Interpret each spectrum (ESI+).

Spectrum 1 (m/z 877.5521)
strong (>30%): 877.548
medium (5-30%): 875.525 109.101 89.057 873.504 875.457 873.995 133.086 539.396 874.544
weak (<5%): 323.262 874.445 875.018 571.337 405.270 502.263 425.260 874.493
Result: Fragments with one fitting formula: 133.086 C6H13O3+, 109.101 C8H13+. Possible markers: 133.086 (polyethylene glycol unit). Retention time: 6.0 min.

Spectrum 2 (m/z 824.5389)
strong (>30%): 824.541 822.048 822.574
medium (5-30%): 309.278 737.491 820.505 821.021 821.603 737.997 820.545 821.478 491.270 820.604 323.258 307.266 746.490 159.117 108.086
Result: Precursor loses C6H6 to 746.490. Fragments with one fitting formula: 159.117 C12H15+. Retention time: 8.9 min.

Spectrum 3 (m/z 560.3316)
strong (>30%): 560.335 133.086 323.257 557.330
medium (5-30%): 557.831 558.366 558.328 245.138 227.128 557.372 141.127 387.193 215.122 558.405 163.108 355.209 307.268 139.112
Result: Fragments with one fitting formula: 163.108 C6H15N2O3+, 141.127 C9H17O+, 139.112 C9H15O+, 133.086 C6H13O3+. Possible markers: 133.086 (polyethylene glycol unit). Retention time: 5.9 min.

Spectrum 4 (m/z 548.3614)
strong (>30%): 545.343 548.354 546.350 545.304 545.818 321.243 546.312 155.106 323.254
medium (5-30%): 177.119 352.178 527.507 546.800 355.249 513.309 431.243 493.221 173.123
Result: Fragments with one fitting formula: 155.106 C9H15O2+. Retention time: 5.3 min.
